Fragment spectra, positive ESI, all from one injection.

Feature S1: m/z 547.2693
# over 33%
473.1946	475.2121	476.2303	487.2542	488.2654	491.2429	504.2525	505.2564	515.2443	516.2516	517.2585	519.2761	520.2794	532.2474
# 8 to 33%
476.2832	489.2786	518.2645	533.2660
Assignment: Ion formula probably C34H35N4O3+. Retention 22.2 min.

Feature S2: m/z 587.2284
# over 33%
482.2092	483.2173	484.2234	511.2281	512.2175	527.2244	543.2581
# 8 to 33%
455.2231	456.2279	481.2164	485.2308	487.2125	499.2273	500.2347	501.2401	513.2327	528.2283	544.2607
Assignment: Ion formula probably C35H31N4O5+. This scan alone may not settle the call. Retention 21.4 min.

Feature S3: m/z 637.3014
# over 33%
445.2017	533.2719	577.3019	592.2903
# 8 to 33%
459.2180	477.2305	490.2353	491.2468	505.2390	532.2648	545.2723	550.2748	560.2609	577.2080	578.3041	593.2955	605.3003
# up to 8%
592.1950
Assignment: Composition C37H41N4O6+; not identified further. This scan alone may not settle the call. Retention 21.4 min.

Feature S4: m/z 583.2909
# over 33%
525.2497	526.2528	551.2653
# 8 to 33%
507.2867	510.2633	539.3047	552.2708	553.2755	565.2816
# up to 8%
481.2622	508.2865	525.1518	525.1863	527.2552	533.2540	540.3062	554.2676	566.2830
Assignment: Ion formula probably C34H39N4O5+. Estimated probability 0.51. Retention 21.2 min.
Peak formulas, by exact mass: 565.2816 C34H37N4O4+ (loss of H2O) | 551.2653 C33H35N4O4+ (loss of CH4O) | 533.2540 C33H33N4O3+ (loss of CH6O2) | 525.2497 C31H33N4O4+ (loss of C3H6O) | 510.2633 C33H36NO4+ (loss of CH3N3O)

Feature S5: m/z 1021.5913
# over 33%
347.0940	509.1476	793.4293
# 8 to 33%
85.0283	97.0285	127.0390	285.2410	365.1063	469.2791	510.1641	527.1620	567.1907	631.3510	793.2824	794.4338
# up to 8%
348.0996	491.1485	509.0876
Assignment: By mass alone: 127.0390 C6H7O3+, 97.0285 C5H5O2+, 85.0283 C4H5O2+. Retention 21.8 min.

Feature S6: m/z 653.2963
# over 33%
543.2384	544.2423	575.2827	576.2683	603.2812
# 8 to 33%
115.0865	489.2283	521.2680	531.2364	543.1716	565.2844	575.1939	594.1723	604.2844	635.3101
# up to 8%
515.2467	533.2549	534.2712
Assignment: By mass alone: 115.0865 C5H11N2O+. Retention 21.1 min.

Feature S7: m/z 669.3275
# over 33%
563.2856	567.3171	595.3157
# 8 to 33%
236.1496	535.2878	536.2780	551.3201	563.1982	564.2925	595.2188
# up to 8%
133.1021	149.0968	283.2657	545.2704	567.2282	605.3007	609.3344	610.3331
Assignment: Likely formula C38H44N4O7 ([M+H]+, ion C38H45N4O7+). Likely class: Tetrapyrroles and derivatives. This scan alone may not settle the call. Estimated probability 0.90. Retention 22.0 min.
Peak formulas, by exact mass: 595.3157 C37H43N2O5+ (loss of CH2N2O2) | 564.2925 C31H40N4O6+• | 563.2856 C31H39N4O6+ (loss of C7H6O) | 236.1496 C10H22NO5+ | 149.0968 C10H13O+ | 133.1021 C10H13+
Ranked candidates for C38H44N4O7 [M+H]+: CCc1c(C)c2[nH]c1=Cc1[nH]c3c(c1C)C(=O)C(C)(C(=O)OC)C3=C1NC(=Cc3[nH]c(c(CC(=O)OC)c3C)C=2)C(C)C1CCC(=O)OC 19% | not listed 81%

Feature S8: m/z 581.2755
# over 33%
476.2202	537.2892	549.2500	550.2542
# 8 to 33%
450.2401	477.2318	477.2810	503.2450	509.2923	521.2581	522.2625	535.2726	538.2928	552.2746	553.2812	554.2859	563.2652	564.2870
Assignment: Likely formula C34H36N4O5 ([M+H]+, ion C34H37N4O5+). Likely class: Tetrapyrroles and derivatives. Estimated probability 0.78. Retention 21.4 min.
Peak formulas, by exact mass: 563.2652 C34H35N4O4+ (loss of H2O) | 553.2812 C33H37N4O4+ (loss of CO) | 549.2500 C33H33N4O4+ (loss of CH4O) | 509.2923 C32H37N4O2+ (loss of C2O3) | 476.2202 C30H28N4O2+•

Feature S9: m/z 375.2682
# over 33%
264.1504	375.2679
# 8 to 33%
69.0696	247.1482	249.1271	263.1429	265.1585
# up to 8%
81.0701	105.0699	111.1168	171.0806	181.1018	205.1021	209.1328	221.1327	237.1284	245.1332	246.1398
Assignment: Ion formula probably C27H35O+. Estimated probability 0.79. Retention 22.4 min.
Peak formulas, by exact mass: 375.2679 C27H35O+ (precursor) | 265.1585 C19H21O+ (loss of C8H14) | 264.1504 C19H20O+• | 263.1429 C19H19O+ (loss of C8H16) | 249.1271 C18H17O+ (loss of C9H18) | 247.1482 C19H19+ (loss of C8H16O) | 245.1332 C19H17+ (loss of C8H18O) | 221.1327 C17H17+ (loss of C10H18O) | 209.1328 C16H17+ (loss of C11H18O) | 181.1018 C14H13+ (loss of C13H22O) | 171.0806 C12H11O+ | 111.1168 C8H15+ | 105.0699 C8H9+ | 81.0701 C6H9+ | 69.0696 C5H9+

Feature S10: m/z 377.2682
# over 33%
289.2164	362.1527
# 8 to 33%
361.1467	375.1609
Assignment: Composition C23H37O4+; not identified further. This scan alone may not settle the call. Retention 21.6 min.

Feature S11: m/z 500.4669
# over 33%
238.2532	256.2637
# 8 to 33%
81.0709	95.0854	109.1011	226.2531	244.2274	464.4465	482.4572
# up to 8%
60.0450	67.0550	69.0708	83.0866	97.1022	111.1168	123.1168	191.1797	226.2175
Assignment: Likely the lipid Cer 30:0;O3 (C30H61NO4, [M+H]+). Estimated probability 0.78. Retention 22.4 min.
Peak formulas, by exact mass: 482.4572 C30H60NO3+ (loss of H2O) | 464.4465 C30H58NO2+ (loss of 2 H2O) | 256.2637 C16H34NO+ | 244.2274 C14H30NO2+ | 238.2532 C16H32N+ | 226.2531 C15H32N+ | 109.1011 C8H13+ | 95.0854 C7H11+ | 69.0708 C5H9+ | 67.0550 C5H7+ | 60.0450 C2H6NO+

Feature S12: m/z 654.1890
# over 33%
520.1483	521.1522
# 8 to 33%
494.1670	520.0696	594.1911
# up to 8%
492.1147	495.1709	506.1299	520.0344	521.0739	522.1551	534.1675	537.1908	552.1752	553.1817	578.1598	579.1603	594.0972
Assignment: Candidate ion formulas, none certain: C33H31F3N3O6S+, score 0.26. Retention 21.3 min.

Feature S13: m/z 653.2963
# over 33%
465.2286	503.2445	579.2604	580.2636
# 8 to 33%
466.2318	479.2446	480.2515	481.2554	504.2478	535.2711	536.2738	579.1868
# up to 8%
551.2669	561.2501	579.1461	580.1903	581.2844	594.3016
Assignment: Likely formula C37H40N4O7 ([M+H]+, ion C37H41N4O7+). Estimated probability 0.74. Retention 22.1 min.
Peak formulas, by exact mass: 579.2604 C34H35N4O5+ (loss of C3H6O2) | 535.2711 C33H35N4O3+ (loss of C4H6O4) | 503.2445 C32H31N4O2+ (loss of C5H10O5) | 479.2446 C30H31N4O2+ (loss of C7H10O5) | 465.2286 C29H29N4O2+ (loss of C8H12O5)
Ranked candidates for C37H40N4O7 [M+H]+: C=Cc1c2[nH]c(c1C)C=C1N=C(C(=C(O)C(=O)OC)C3=NC(=CC4=NC(=C2)C(C)=C4CC)C(C)=C3C(=O)OC)C(CCC(=O)OC)C1C 12% | not listed 88%

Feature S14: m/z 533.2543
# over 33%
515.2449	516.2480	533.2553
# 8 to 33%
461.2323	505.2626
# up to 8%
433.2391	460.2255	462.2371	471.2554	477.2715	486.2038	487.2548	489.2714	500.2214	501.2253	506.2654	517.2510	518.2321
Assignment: Ion formula probably C33H33N4O3+. Estimated probability 0.60. Retention 21.3 min.
Peak formulas, by exact mass: 533.2553 C33H33N4O3+ (precursor) | 515.2449 C33H31N4O2+ (loss of H2O) | 461.2323 C30H29N4O+ (loss of C3H4O2)

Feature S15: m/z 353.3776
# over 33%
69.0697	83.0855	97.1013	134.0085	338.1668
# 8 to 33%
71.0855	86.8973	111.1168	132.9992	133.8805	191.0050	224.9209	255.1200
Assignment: Tentatively the lipid FOH 24:1 (C24H48O, [M+H]+). This scan alone may not settle the call. Estimated probability 0.59. Retention 22.4 min.
Peak formulas, by exact mass: 111.1168 C8H15+ | 97.1013 C7H13+ | 83.0855 C6H11+ | 71.0855 C5H11+ | 69.0697 C5H9+

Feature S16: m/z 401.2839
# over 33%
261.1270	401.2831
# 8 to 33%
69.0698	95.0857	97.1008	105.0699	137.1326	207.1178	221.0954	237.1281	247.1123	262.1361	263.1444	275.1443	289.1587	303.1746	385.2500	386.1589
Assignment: Candidate ion formulas, none certain: C29H37O+, score 0.80. Under C29H37O+: main product ions: 303.1746 C22H23O+, 289.1587 C21H21O+, 261.1270 C19H17O+, 247.1123 C18H15O+, 237.1281 C17H17O+, 221.0954 C16H13O+, 137.1326 C10H17+, 105.0699 C8H9+, 97.1008 C7H13+, 95.0857 C7H11+, 69.0698 C5H9+. Retention 22.3 min.

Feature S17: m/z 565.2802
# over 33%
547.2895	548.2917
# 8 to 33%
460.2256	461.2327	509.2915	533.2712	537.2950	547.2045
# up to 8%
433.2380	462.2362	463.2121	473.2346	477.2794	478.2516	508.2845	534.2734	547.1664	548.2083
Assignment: Ion formula probably C34H37N4O4+. Much of the strong signal is not assigned to this ion. Retention 21.5 min.

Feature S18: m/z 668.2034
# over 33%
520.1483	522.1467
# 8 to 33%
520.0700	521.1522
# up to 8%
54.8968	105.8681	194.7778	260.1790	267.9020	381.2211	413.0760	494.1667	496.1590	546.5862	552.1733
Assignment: Neutral losses: C6H10O4 to 522.1467. Candidate ion formulas, none certain: C34H35N3NaO8S+, score 0.26. Retention 22.2 min.

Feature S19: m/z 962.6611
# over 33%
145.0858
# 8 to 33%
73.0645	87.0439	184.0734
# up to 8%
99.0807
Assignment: By mass alone: 145.0858 C7H13O3+, 87.0439 C4H7O2+, 73.0645 C4H9O+. Retention 20.9 min.

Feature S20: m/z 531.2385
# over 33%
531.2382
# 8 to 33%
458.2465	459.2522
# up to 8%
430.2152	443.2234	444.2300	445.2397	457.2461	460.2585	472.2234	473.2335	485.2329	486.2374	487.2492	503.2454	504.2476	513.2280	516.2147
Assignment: Neutral losses: CO2 to 487.2492, CH2O2 to 485.2329. Retention 21.8 min.

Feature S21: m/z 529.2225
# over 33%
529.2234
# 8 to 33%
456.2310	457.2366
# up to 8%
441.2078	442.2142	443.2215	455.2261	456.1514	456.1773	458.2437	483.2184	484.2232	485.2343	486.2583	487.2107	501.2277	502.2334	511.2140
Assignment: [M+H]+ of C33H28N4O3; a weak lead is Cc1cc(C)c(-c2c3nc(cc4nc(cc5[nH]c(c6c7[nH]c2cc7C(=O)OC6=O)CC5(C)C)C=C4)C=C3)c(C)c1 or something close to it. Estimated probability 0.51. Retention 21.9 min.
Peak formulas, by exact mass: 529.2234 C33H29N4O3+ (precursor) | 511.2140 C33H27N4O2+ (loss of H2O) | 501.2277 C32H29N4O2+ (loss of CO) | 485.2343 C32H29N4O+ (loss of CO2) | 483.2184 C32H27N4O+ (loss of CH2O2) | 456.2310 C31H28N4+• | 443.2215 C30H27N4+ (loss of C3H2O3) | 442.2142 C30H26N4+• | 441.2078 C30H25N4+ (loss of C3H4O3)
Ranked candidates for C33H28N4O3 [M+H]+: Cc1cc(C)c(-c2c3nc(cc4nc(cc5[nH]c(c6c7[nH]c2cc7C(=O)OC6=O)CC5(C)C)C=C4)C=C3)c(C)c1 30% | C=CC1=C(C)C2=NC1=CC1=NC(=CC3=NC4=C(C(=O)OC(=O)C4=C3C)C3=NC(=C2)C(C)=C3C=CC)C(CC)=C1C (in silico) 3% | not listed 67%

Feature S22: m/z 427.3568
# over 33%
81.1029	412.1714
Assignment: Composition C29H47O2+; not identified further. This scan alone may not settle the call. Retention 22.0 min.

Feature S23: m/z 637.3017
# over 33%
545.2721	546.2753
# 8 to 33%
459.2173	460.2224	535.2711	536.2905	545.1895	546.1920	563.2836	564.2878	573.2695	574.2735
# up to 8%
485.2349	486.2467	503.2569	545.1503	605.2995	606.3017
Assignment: Composition C37H41N4O6+; not identified further. This scan alone may not settle the call. Retention 22.0 min.

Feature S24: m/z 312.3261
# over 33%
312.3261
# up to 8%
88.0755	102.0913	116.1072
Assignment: Likely formula C20H41NO ([M+H]+, ion C20H42NO+). Estimated probability 0.90. Retention 22.1 min.
Peak formulas, by exact mass: 312.3261 C20H42NO+ (precursor) | 116.1072 C6H14NO+ (loss of C14H28) | 102.0913 C5H12NO+ | 88.0755 C4H10NO+
Ranked candidates for C20H41NO [M+H]+: 4-hexadecylmorpholine, CCCCCCCCCCCCCCCCN1CCOCC1 30% | Icosanamide, CCCCCCCCCCCCCCCCCCCC(N)=O 8% | N-octadecylacetamide, CCCCCCCCCCCCCCCCCCNC(C)=O 5% | N-hexadecylbutanamide, CCCCCCCCCCCCCCCCNC(=O)CCC 5% | not listed 52%

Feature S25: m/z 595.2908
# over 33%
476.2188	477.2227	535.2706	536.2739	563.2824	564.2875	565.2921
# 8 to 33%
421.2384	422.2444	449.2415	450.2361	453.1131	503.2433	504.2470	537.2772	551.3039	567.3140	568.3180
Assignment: Ion formula probably C35H39N4O5+. Retention 22.1 min.

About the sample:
Source given for the study: environmental samples
Acquired on: Q Exactive
Preparation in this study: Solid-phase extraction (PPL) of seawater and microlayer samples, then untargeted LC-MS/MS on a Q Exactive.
Setting: seaspray mesocosm
Material: total organic matter
Extract: solid-phase extraction (PPL)
Dataset: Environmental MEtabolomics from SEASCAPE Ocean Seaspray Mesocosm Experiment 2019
